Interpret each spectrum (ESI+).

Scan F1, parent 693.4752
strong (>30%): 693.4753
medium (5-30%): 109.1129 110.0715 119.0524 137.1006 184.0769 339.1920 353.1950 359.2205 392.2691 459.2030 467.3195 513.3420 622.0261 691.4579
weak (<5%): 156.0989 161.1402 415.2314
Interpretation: By mass alone: 161.1402 C6H17N4O+, 110.0715 C5H8N3+. Commonly read as 110.0715 (histidine immonium), though other structures fit. No formula scored well. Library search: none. Eluted at 398 s.

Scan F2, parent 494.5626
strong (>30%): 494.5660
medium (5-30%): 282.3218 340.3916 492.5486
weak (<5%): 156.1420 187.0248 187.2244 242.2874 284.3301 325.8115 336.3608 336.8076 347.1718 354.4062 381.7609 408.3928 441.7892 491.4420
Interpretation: Tentative composition C34H72N+. This scan alone may not settle the call. Eluted at 605 s.

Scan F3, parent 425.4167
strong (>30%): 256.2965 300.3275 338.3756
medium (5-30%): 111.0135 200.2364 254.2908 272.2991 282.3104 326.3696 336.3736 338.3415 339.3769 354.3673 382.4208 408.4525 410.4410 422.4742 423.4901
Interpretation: Tentative composition C27H54NO2+. The selected precursor is its M+1 isotope peak. Eluted at 656 s.

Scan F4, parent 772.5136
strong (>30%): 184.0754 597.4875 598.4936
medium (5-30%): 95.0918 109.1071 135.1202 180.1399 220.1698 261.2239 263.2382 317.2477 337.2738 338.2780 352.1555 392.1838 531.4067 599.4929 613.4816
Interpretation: Tentative composition C41H75NO10P+. Likely class: Glycerophospholipids. Confidence 0.86. Eluted at 473 s.
Peak assignments: 531.4067 C33H55O5+ | 392.1838 C17H31NO7P+ | 337.2738 C21H37O3+ | 317.2477 C21H33O2+ | 263.2382 C18H31O+ | 261.2239 C18H29O+ | 220.1698 C14H22NO+ | 180.1399 C11H18NO+

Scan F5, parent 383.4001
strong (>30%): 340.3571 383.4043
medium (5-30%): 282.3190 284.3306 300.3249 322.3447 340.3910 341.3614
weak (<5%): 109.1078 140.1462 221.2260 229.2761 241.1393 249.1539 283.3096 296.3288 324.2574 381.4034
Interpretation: Tentative composition C24H51N2O+. This scan alone may not settle the call. Eluted at 569 s.

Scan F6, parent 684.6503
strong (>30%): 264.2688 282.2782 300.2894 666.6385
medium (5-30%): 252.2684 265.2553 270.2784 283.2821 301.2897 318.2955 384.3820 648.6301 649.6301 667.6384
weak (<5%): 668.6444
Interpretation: Composition C42H86NO5+; not identified further. Confidence 1.00. Eluted at 550 s.
Peak assignments: 666.6385 C42H84NO4+ loss of H2O | 648.6301 C42H82NO3+ loss of 2 H2O | 301.2897 C22H37+ | 300.2894 C18H38NO2+ | 265.2553 C18H33O+ | 264.2688 C18H34N+ | 252.2684 C17H34N+

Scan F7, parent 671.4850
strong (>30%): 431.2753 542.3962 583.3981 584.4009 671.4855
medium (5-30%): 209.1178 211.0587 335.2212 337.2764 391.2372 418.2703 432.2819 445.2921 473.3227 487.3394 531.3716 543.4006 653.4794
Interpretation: Tentative composition C39H68NaO7+. This ion alone may not settle the call. Confidence 0.62. Eluted at 532 s.
Peak assignments: 671.4855 precursor | 653.4794 C39H66NaO6+ loss of H2O | 583.3981 C34H56NaO6+ loss of C5H12O | 542.3962 C32H55NaO5+• | 487.3394 C28H48NaO5+ | 445.2921 C25H42NaO5+ | 418.2703 C23H39NaO5+• | 337.2764 C21H37O3+ | 211.0587 C8H12NaO5+ | 209.1178 C12H17O3+

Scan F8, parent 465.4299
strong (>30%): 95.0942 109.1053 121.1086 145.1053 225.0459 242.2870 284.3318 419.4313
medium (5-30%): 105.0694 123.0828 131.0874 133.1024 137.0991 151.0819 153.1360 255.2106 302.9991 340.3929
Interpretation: By mass alone: 133.1024 C10H13+. No formula scored well. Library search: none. Eluted at 532 s.

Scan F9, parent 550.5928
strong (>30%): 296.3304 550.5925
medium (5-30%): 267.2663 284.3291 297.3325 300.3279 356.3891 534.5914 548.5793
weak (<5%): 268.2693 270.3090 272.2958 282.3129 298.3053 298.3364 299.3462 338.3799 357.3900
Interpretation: Tentative composition C37H76NO+. This scan alone may not settle the call. Eluted at 679 s.

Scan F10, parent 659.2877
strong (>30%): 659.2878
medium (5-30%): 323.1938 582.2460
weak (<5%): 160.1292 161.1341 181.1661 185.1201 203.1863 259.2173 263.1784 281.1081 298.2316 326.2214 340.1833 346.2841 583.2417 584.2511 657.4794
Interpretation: Tentatively CC(C)(C)c1ccc(OP2(=O)OCC3(CO2)COP(=O)(Oc2ccc(C(C)(C)C)cc2C(C)(C)C)OC3)c(C(C)(C)C)c1 (C33H50O8P2, [M+Na]+). This ion alone may not settle the call. Confidence 0.52. Eluted at 454 s.
Peak assignments: 659.2878 precursor | 298.2316 C21H30O+• | 161.1341 C12H17+

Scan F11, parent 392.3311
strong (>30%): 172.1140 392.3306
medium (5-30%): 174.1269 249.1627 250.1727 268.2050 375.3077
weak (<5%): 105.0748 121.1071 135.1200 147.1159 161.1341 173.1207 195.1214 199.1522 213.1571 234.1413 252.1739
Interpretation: Losses from the precursor: NH3 to 375.3077. Candidate ion formulas, none certain: C28H42N+ 0.76. If C28H42N+: assigned ions: 375.3077 C28H39+, 172.1140 C12H14N+, 161.1341 C12H17+. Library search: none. Eluted at 442 s.

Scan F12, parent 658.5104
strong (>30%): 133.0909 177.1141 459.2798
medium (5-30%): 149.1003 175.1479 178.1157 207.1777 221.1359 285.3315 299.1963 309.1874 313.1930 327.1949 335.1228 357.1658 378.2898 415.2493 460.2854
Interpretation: Tentative composition C33H72NO11+. This scan alone may not settle the call. Some main peaks are unassigned, so the spectrum may be mixed. Eluted at 417 s.

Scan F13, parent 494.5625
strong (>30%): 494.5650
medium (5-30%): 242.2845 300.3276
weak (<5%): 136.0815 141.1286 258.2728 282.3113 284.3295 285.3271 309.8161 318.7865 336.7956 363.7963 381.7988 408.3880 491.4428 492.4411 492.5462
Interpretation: Tentative composition C34H72N+. This scan alone may not settle the call. Eluted at 572 s.

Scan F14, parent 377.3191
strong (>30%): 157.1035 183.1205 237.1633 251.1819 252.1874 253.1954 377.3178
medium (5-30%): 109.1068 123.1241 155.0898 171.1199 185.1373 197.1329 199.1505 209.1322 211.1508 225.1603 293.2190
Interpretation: No formula scored well. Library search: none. Eluted at 537 s.

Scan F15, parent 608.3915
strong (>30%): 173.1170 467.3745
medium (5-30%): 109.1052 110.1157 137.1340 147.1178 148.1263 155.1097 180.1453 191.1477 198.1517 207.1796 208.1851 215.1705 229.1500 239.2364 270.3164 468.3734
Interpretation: Probably PE 25:1;O, C30H58NO9P, as [M+H]+. Confidence 0.79. Eluted at 412 s.
Peak assignments: 468.3734 C27H50NO5+ | 467.3745 C28H51O5+ | 270.3164 C18H40N+ | 173.1170 C9H17O3+ | 147.1178 C11H15+ | 137.1340 C10H17+

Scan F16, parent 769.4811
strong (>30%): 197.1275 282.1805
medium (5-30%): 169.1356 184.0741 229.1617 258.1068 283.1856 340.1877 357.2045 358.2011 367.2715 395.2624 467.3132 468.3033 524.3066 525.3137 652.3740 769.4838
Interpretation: Tentative composition C36H65N8O10+. Confidence 0.60. Eluted at 400 s.
Peak assignments: 769.4838 precursor | 524.3066 C20H42N7O9+ | 468.3033 C19H42N5O8+ | 258.1068 C5H16N5O7+ | 169.1356 C9H17N2O+

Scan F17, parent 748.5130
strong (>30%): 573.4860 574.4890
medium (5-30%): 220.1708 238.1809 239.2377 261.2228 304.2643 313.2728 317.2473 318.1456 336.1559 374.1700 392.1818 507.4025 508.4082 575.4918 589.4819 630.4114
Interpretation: Ion C39H75NO10P+, likely [M+H]+ of C39H74NO10P; structure open. Likely class: Glycerophospholipids. Confidence 0.79. Eluted at 488 s.
Peak assignments: 589.4819 C37H65O5+ | 317.2473 C21H33O2+ | 304.2643 C20H34NO+ | 261.2228 C18H29O+ | 239.2377 C16H31O+ | 238.1809 C14H24NO2+ | 220.1708 C14H22NO+

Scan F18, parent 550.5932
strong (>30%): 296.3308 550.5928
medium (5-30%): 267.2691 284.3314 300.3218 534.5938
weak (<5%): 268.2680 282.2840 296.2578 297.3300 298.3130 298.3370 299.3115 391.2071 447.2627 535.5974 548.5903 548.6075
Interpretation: Tentative composition C37H76NO+. This scan alone may not settle the call. Confidence 0.78. Eluted at 520 s.
Peak assignments: 550.5928 precursor | 298.3130 C19H40NO+ | 296.3308 C20H42N+ | 284.3314 C19H42N+ | 267.2691 C18H35O+

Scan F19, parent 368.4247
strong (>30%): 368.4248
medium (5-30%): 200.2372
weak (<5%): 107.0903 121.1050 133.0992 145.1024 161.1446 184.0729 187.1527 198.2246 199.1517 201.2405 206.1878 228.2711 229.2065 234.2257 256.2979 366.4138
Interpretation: Composition C25H54N+; not identified further. Eluted at 470 s.

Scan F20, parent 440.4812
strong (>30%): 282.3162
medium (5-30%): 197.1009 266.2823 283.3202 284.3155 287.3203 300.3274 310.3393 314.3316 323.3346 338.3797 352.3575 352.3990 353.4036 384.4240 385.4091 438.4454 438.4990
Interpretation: Tentative composition C29H62NO+. Confidence 0.86. Eluted at 636 s.
Peak assignments: 384.4240 C25H54NO+ loss of C4H8 | 338.3797 C23H48N+ | 300.3274 C19H42NO+ | 282.3162 C19H40N+

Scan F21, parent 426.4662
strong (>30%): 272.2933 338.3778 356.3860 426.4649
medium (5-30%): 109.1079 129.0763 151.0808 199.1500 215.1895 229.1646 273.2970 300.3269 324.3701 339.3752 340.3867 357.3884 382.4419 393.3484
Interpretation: Tentative composition C28H60NO+. Eluted at 522 s.

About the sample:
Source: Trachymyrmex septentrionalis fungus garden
Acquired on: maXis
Material: fungus garden
Time: day 4
Treatment: PBS control
Extract: dichloromethane:methanol 2:1
Data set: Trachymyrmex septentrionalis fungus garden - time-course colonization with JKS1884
